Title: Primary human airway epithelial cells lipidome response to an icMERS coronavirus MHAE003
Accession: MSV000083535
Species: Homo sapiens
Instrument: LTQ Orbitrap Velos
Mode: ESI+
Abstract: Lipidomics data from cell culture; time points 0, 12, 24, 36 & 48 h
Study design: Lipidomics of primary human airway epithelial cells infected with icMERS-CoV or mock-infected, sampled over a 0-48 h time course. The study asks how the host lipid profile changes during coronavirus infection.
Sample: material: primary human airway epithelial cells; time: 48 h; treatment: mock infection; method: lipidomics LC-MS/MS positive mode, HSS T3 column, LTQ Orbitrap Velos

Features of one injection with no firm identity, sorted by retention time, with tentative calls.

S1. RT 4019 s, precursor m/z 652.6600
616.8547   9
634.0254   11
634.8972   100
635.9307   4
Ion formula C42H86NO3+; adduct and structure open. A better scan would help confirm this.

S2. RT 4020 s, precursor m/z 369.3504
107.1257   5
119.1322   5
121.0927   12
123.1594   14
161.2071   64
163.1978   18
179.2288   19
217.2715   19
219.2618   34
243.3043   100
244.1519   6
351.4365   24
Ion formula C27H45+; adduct and structure open. A better scan would help confirm this. Much of the strong signal is not assigned to this ion.

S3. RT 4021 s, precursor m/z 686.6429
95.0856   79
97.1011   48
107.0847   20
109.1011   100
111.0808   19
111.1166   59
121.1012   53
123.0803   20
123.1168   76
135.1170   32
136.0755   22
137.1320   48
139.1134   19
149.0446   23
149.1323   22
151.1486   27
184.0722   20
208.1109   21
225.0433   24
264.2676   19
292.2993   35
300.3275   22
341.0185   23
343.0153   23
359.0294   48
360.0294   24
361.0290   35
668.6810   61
Low-mass fragments fit 151.1486 C11H19+, 149.1323 C11H17+, 137.1320 C10H17+, 135.1170 C10H15+, 123.1168 C9H15+, 121.1012 C9H13+, 111.1166 C8H15+, 111.0808 C7H11O+, 109.1011 C8H13+, 107.0847 C8H11+, 97.1011 C7H13+, 95.0856 C7H11+. No confident formula. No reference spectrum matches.

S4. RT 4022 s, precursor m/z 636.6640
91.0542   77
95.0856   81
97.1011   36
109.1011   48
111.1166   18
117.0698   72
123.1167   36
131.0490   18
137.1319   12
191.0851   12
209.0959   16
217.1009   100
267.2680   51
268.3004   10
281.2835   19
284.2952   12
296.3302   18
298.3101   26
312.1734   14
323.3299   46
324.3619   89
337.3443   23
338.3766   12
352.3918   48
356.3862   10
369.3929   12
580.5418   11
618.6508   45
Likely formula C42H85NO2 ([M+H]+, ion C42H86NO2+).
Fragment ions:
m/z 91.0542 C7H7+
m/z 95.0856 C7H11+
m/z 97.1011 C7H13+
m/z 109.1011 C8H13+
m/z 111.1166 C8H15+
m/z 123.1167 C9H15+
m/z 137.1319 C10H17+
m/z 267.2680 C18H35O+
m/z 268.3004 C18H38N+
m/z 281.2835 C19H37O+
m/z 284.2952 C18H38NO+
m/z 296.3302 C20H42N+
m/z 298.3101 C19H40NO+
m/z 323.3299 C22H43O+
m/z 324.3619 C22H46N+
m/z 337.3443 C23H45O+
m/z 338.3766 C23H48N+
m/z 352.3918 C24H50N+
m/z 356.3862 C23H50NO+
m/z 618.6508 C42H84NO+ loss of H2O

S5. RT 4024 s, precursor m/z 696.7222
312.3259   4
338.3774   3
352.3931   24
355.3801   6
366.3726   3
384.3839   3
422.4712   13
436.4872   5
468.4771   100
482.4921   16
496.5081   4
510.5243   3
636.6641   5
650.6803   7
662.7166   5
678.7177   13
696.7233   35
Tentative formulas, best first: C45H94NO3+ 0.49. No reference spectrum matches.

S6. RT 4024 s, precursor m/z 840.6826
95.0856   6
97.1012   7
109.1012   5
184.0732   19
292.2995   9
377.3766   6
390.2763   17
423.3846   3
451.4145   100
A weak lead: PE O-44:3, C49H94NO7P, [M+H]+.
Fragment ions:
m/z 95.0856 C7H11+
m/z 97.1012 C7H13+
m/z 109.1012 C8H13+
m/z 184.0732 C5H15NO4P+
m/z 292.2995 C20H38N+
m/z 377.3766 C26H49O+
m/z 390.2763 C20H41NO4P+
m/z 451.4145 C29H55O3+

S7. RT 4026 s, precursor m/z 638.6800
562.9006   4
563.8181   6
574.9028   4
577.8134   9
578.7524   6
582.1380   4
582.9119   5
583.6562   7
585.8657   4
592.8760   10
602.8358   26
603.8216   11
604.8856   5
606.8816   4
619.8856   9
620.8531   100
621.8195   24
Tentative composition C42H88NO2+. A better scan would help confirm this.

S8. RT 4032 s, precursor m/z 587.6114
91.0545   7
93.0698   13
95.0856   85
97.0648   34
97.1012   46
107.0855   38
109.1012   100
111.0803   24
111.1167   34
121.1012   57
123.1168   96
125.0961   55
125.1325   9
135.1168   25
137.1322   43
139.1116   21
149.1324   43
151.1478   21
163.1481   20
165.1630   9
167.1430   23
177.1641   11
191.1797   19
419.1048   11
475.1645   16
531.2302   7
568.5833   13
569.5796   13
Tentative formulas, best first: C41H79O+ 0.51. If C41H79O+: fragment formulas: 191.1797 C14H23+, 177.1641 C13H21+, 167.1430 C11H19O+, 165.1630 C12H21+, 163.1481 C12H19+, 151.1478 C11H19+, 149.1324 C11H17+, 139.1116 C9H15O+, 137.1322 C10H17+, 135.1168 C10H15+, 125.1325 C9H17+, 125.0961 C8H13O+, 123.1168 C9H15+, 121.1012 C9H13+, 111.1167 C8H15+, 111.0803 C7H11O+, 109.1012 C8H13+, 107.0855 C8H11+, 97.1012 C7H13+, 97.0648 C6H9O+, 95.0856 C7H11+, 93.0698 C7H9+, 91.0545 C7H7+. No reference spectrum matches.

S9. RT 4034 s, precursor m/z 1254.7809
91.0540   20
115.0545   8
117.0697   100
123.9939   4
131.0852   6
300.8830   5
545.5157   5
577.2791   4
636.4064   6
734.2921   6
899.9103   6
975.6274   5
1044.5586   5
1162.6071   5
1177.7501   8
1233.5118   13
Low-mass fragments fit 131.0852 C10H11+, 117.0697 C9H9+, 115.0545 C9H7+, 91.0540 C7H7+. Possible markers: 91.0540 (benzyl or tropylium). No confident formula. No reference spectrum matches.

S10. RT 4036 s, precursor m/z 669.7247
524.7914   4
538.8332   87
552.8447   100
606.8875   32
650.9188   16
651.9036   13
Reads as inorganic or metal-containing ion.

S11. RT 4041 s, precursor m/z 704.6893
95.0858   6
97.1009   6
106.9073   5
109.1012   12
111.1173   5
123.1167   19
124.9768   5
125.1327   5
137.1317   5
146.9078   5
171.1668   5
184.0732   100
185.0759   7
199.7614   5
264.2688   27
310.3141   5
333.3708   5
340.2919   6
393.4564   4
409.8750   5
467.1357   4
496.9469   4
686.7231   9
Low-mass fragments fit 137.1317 C10H17+, 123.1167 C9H15+, 111.1173 C8H15+, 109.1012 C8H13+, 97.1009 C7H13+, 95.0858 C7H11+. No confident formula. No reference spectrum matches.

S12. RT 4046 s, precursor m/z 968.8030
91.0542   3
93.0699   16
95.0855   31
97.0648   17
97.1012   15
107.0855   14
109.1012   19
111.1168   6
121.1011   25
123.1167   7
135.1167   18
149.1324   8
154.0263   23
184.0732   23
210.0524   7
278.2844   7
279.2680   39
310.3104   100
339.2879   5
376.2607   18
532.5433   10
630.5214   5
Likely formula C57H110NO8P ([M+H]+, ion C57H111NO8P+).
Chance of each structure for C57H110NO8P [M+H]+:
CCCCCCCCC=CCCCCCCCC(=O)OC(COC=CCCCCCCCCCCCCCC)COP(=O)(O)OCCNC(=O)CCCCCCCCCCCCCCCCC: 0.10
other: 0.90
Fragment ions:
m/z 93.0699 C7H9+
m/z 95.0855 C7H11+
m/z 97.0648 C6H9O+
m/z 97.1012 C7H13+
m/z 107.0855 C8H11+
m/z 109.1012 C8H13+
m/z 111.1168 C8H15+
m/z 121.1011 C9H13+
m/z 123.1167 C9H15+
m/z 135.1167 C10H15+
m/z 149.1324 C11H17+
m/z 154.0263 C3H9NO4P+
m/z 184.0732 C5H15NO4P+
m/z 210.0524 C6H13NO5P+
m/z 278.2844 C19H36N+
m/z 279.2680 C19H35O+
m/z 310.3104 C20H40NO+
m/z 339.2879 C21H39O3+
m/z 376.2607 C19H39NO4P+
m/z 630.5214 C36H73NO5P+

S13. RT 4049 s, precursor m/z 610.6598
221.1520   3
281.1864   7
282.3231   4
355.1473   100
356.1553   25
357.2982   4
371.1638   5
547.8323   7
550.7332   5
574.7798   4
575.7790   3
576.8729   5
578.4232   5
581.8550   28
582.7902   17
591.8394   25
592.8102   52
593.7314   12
Reads as siloxane background ion. A better scan would help confirm this.

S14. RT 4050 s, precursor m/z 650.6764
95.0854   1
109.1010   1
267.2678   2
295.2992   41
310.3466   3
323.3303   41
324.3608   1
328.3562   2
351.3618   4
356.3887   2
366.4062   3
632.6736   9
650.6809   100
Tentative composition C43H88NO2+.
Fragment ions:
m/z 267.2678 C18H35O+
m/z 295.2992 C20H39O+
m/z 310.3466 C21H44N+
m/z 323.3303 C22H43O+
m/z 328.3562 C21H46NO+
m/z 351.3618 C24H47O+
m/z 632.6736 C43H86NO+ loss of H2O
m/z 650.6809 C43H88NO2+ (precursor)

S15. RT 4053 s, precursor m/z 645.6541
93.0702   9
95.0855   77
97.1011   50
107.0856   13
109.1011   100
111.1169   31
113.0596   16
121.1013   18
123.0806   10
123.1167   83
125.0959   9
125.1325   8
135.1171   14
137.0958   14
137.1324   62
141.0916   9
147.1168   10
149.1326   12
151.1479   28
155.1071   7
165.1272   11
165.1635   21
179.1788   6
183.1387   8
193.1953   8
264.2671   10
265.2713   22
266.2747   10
Tentative composition C44H85O2+.
Fragment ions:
m/z 93.0702 C7H9+
m/z 95.0855 C7H11+
m/z 97.1011 C7H13+
m/z 107.0856 C8H11+
m/z 109.1011 C8H13+
m/z 111.1169 C8H15+
m/z 113.0596 C6H9O2+
m/z 121.1013 C9H13+
m/z 123.0806 C8H11O+
m/z 123.1167 C9H15+
m/z 125.0959 C8H13O+
m/z 125.1325 C9H17+
m/z 135.1171 C10H15+
m/z 137.0958 C9H13O+
m/z 137.1324 C10H17+
m/z 141.0916 C8H13O2+
m/z 147.1168 C11H15+
m/z 149.1326 C11H17+
m/z 151.1479 C11H19+
m/z 155.1071 C9H15O2+
m/z 165.1272 C11H17O+
m/z 165.1635 C12H21+
m/z 179.1788 C13H23+
m/z 183.1387 C11H19O2+
m/z 193.1953 C14H25+

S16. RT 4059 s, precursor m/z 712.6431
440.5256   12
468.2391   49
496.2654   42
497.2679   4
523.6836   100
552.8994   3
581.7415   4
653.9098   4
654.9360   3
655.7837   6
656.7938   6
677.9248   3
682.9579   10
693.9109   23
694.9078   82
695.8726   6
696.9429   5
Ion formula C43H86NO6+; adduct and structure open. A better scan would help confirm this. Much of the strong signal is not assigned to this ion.

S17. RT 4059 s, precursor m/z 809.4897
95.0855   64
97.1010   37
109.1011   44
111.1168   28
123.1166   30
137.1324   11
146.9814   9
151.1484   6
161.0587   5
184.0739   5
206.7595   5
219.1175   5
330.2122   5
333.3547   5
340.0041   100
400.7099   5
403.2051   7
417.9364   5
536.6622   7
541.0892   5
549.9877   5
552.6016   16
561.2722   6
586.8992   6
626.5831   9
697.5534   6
Low-mass fragments fit 151.1484 C11H19+, 137.1324 C10H17+, 123.1166 C9H15+, 111.1168 C8H15+, 109.1011 C8H13+, 97.1010 C7H13+, 95.0855 C7H11+. No confident formula. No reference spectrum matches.

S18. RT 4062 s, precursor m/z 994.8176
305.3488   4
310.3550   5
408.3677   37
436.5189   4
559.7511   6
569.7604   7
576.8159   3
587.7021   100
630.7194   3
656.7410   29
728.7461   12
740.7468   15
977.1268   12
Tentative composition C59H113NO8P+. A better scan would help confirm this.

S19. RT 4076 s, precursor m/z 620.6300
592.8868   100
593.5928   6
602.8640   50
Reads as inorganic or metal-containing ion. A better scan would help confirm this.
